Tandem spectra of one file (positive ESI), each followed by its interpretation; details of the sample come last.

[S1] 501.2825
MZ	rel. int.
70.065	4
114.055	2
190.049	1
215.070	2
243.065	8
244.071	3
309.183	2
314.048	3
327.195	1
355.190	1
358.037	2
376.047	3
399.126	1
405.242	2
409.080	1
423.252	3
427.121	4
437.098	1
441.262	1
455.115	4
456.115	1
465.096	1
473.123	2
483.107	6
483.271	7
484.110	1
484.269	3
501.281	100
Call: Losses from the precursor: C2H4O2 to 441.262. Small ions: 114.055 C5H8NO2+, 70.065 C4H8N+. Possible markers: 70.065 (proline immonium). No confident formula. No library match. RT 305 s.

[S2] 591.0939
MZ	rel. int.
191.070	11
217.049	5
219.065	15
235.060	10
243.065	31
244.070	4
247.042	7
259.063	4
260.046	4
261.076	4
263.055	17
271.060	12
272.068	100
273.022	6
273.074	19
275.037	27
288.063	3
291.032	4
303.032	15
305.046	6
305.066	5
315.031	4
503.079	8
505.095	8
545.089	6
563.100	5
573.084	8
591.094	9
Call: Best ion formula, uncertain: C30H23O11S+. RT 310 s.

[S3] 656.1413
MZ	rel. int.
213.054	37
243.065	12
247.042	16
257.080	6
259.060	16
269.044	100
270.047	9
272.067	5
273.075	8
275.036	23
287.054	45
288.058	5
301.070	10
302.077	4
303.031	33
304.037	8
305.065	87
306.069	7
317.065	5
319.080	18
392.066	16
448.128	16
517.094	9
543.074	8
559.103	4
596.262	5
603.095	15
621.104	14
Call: Losses from the precursor: H2O + NH3 to 621.104. C31H30NO13S+; most likely C31H26O13S as [M+NH4]+. No structure assigned. RT 304 s.

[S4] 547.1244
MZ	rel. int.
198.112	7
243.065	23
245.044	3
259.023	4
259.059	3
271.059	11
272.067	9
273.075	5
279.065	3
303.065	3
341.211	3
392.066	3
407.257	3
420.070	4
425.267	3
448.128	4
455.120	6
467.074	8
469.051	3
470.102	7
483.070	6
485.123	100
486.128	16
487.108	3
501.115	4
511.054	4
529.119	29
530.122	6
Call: C29H23O11+; most likely C29H22O11 as [M+H]+. No structure assigned. RT 309 s.

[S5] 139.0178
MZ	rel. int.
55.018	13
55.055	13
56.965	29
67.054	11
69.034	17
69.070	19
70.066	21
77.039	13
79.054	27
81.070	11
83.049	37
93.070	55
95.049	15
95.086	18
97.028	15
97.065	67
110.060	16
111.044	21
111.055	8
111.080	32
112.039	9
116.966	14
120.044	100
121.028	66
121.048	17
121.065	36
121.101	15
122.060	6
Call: Reads as calcium adduct ion (CaC4H7N2O+). A better scan would help confirm this. RT 309 s.

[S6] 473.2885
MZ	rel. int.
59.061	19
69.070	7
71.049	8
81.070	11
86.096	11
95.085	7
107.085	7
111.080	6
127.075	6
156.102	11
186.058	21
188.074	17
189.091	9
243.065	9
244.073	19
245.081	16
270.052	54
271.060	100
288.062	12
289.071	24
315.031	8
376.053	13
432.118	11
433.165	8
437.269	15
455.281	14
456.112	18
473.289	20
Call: Small ions: 156.102 C8H14NO2+, 86.096 C5H12N+, 81.070 C6H9+, 71.049 C4H7O+, 59.061 C2H7N2+. No confident formula. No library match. RT 306 s.

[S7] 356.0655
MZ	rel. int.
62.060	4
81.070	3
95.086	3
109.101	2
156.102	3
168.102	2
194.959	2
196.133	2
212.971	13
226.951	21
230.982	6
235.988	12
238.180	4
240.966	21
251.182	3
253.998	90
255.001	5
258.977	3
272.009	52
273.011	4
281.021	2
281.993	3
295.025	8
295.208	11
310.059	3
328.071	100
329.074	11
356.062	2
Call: Losses from the precursor: CO to 328.071. No confident formula. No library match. RT 308 s.

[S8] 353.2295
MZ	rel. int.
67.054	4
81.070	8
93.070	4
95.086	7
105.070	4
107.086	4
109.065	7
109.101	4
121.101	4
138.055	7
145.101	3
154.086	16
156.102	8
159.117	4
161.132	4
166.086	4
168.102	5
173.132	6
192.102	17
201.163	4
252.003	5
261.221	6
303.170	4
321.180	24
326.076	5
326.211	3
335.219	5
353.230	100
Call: Losses from the precursor: H2O to 335.219. C18H34NaO5+; most likely C18H34O5 as [M+Na]+. No structure assigned. RT 301 s.

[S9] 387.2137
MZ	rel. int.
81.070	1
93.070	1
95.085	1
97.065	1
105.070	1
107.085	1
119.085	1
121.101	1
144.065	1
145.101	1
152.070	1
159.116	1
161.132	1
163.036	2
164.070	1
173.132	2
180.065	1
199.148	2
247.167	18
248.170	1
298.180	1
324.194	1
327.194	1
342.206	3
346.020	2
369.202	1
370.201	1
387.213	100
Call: C21H32NaO5+; most likely C21H32O5 as [M+Na]+. No structure assigned. RT 311 s.

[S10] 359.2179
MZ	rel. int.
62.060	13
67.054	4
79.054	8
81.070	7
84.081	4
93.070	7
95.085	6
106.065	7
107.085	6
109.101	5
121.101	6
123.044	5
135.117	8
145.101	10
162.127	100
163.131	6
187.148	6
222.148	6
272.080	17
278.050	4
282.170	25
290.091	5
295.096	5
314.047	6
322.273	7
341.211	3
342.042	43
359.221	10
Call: Best ion formula, uncertain: C17H31N2O6+. A better scan would help confirm this. RT 304 s.

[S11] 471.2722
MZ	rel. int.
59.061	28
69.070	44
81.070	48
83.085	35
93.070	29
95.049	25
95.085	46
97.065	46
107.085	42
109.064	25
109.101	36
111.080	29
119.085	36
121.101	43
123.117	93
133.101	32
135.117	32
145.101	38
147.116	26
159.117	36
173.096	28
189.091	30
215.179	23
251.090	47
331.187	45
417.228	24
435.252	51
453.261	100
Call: Losses from the precursor: H2O to 453.261, 2 H2O to 435.252. The ion is C28H39O6+. RT 311 s.

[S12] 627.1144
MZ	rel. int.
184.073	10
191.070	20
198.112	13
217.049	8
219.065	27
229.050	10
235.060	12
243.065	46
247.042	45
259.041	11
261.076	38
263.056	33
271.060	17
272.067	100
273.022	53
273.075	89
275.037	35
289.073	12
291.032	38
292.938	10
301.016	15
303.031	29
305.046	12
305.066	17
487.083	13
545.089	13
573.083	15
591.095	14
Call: Losses from the precursor: 2 H2O to 591.095, 3 H2O to 573.083. Best ion formula, uncertain: C30H27O13S+. Another ion of the same compound would help confirm this. RT 307 s.

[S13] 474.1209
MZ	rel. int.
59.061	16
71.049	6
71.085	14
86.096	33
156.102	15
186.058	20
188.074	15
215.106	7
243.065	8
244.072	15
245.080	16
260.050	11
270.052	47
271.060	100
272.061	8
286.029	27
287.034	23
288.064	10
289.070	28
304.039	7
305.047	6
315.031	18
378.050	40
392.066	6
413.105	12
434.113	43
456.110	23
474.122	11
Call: Losses from the precursor: H2O to 456.110. Small ions: 156.102 C8H14NO2+, 86.096 C5H12N+, 71.085 C5H11+, 71.049 C4H7O+, 59.061 C2H7N2+. Possible markers: 86.096 (leucine or isoleucine immonium). No confident formula. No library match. RT 302 s.

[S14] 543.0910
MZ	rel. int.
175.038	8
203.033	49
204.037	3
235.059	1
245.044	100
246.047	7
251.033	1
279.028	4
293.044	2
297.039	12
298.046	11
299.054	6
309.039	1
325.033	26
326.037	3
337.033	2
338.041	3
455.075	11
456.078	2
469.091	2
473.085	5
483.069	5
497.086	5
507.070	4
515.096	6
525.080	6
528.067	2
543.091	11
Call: C29H19O11+; most likely C29H18O11 as [M+H]+. No structure assigned. RT 304 s.

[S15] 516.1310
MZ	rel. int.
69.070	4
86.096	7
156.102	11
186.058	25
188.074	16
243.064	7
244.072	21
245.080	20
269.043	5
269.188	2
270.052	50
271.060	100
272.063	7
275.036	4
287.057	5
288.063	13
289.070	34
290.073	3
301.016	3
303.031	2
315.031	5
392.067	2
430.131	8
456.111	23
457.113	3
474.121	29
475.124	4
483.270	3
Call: Losses from the precursor: C2H2O to 474.121, C2H4O2 to 456.111. Small ions: 156.102 C8H14NO2+, 86.096 C5H12N+. Ranked ion formulas (unconfirmed): C25H26NO9S+ (94% of fragment height). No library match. RT 303 s.

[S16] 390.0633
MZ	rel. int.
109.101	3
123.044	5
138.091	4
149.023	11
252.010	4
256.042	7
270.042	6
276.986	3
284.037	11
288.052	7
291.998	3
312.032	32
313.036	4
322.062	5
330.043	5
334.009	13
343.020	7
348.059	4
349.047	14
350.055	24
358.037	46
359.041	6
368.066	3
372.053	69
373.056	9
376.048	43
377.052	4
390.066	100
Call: Losses from the precursor: H2O to 372.053, CH4O to 358.037. Small ions: 138.091 C8H12NO+, 123.044 C7H7O2+. Ranked ion formulas (unconfirmed): C18H16NO7S+ (66% of fragment height). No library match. RT 304 s.

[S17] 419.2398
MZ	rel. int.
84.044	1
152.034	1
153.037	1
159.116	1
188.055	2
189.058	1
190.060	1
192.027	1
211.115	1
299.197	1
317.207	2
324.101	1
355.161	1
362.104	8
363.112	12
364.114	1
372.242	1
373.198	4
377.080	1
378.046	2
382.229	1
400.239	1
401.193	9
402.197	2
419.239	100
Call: Losses from the precursor: C2H6O to 373.198. C22H36NaO6+; most likely C22H36O6 as [M+Na]+. No structure assigned. RT 304 s.

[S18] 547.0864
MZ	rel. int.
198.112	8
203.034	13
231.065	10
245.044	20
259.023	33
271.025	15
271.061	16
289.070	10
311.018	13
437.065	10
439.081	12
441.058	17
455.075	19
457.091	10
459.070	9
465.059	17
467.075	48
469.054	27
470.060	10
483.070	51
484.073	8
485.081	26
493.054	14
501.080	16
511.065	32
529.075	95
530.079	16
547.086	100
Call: Losses from the precursor: H2O to 529.075, 2 H2O to 511.065, CH2O2 to 501.080, CH2O2 + H2O to 483.070. C28H19O12+; most likely C28H18O12 as [M+H]+. No structure assigned. RT 303 s.

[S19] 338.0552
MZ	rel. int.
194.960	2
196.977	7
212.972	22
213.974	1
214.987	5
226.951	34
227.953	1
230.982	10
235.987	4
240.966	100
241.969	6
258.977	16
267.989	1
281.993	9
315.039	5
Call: Likely inorganic or metal-containing ion. RT 304 s.

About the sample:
Organism: Alternaria
Instrument: Q Exactive
Sample metadata: time: 3 weeks; extract: ethyl acetate; material: fungal culture extract; method: C18 reverse phase, positive ESI, Q Exactive
Project: Chemical and Genetic Fungal Diversity
MassIVE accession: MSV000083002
